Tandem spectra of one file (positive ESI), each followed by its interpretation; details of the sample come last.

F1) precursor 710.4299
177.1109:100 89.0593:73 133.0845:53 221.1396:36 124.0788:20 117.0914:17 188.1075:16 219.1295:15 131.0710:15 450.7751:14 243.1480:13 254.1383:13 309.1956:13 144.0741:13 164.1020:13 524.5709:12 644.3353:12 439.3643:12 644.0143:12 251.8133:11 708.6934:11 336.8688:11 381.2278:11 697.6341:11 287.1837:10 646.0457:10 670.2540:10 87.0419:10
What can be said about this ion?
By mass alone: 131.0710 C6H11O3+, 117.0914 C6H13O2+, 89.0593 C4H9O2+. Eluted at 4.2 min.

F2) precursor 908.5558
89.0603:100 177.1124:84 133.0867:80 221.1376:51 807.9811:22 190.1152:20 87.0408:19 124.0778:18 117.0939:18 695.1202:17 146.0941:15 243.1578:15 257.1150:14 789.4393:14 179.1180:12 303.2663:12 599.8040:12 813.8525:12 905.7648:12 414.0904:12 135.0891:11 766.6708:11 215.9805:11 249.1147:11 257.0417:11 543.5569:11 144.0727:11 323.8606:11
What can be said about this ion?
By mass alone: 133.0867 C6H13O3+, 89.0603 C4H9O2+. Eluted at 4.3 min.

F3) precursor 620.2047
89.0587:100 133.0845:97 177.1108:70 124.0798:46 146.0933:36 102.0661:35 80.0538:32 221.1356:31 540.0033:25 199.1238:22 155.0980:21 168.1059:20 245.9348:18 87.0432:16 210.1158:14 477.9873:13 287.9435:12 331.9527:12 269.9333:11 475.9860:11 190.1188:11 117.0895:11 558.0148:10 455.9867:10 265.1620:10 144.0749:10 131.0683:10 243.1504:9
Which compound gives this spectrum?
By mass alone: 89.0587 C4H9O2+, 87.0432 C4H7O2+. Eluted at 4.3 min.

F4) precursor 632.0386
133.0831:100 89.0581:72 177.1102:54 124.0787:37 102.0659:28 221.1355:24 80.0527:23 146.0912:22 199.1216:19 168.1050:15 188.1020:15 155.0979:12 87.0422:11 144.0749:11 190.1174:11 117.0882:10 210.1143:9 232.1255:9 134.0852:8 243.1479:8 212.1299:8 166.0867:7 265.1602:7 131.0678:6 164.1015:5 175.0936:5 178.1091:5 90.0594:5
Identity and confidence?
By mass alone: 166.0867 C9H12NO2+, 146.0912 C5H12N3O2+. Eluted at 4.4 min.

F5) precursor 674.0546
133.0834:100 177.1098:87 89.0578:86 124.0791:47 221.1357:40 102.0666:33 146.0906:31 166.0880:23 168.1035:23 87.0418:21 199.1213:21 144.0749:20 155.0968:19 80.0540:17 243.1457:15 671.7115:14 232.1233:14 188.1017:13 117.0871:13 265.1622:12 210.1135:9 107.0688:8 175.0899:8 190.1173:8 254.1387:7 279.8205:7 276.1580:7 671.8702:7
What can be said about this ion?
Unknown. Eluted at 4.4 min.

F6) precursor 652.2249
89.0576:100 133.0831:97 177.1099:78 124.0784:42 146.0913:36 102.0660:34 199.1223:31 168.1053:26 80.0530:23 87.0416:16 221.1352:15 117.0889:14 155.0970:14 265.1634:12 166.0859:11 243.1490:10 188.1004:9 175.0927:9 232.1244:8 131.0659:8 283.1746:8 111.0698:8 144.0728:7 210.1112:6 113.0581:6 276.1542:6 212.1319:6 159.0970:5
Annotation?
Tentative composition C36H36NaO10+. The selected precursor is its M+1 isotope peak. Eluted at 4.4 min.

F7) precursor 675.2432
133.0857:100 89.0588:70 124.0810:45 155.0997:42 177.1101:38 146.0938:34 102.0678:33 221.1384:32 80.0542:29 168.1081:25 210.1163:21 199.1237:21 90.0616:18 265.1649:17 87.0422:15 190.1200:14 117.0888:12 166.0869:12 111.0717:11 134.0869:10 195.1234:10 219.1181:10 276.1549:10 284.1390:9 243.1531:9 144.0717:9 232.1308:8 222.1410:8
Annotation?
By mass alone: 166.0869 C9H12NO2+, 89.0588 C4H9O2+. Eluted at 4.4 min.

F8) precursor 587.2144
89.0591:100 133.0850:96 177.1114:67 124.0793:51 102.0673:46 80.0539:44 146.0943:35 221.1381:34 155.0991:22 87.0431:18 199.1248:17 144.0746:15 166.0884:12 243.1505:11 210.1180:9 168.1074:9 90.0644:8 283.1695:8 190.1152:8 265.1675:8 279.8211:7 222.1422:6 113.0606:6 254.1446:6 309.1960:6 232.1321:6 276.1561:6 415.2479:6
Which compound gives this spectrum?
By mass alone: 89.0591 C4H9O2+, 87.0431 C4H7O2+. Eluted at 4.4 min.

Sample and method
Source: Homo sapiens
Acquired on: impact
Extract: ethanol-water (9:1)
Clinical group: healthy
Method: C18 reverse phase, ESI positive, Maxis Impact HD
Time: day 12
Material: feces
Dataset: Malawi Legume Study
MassIVE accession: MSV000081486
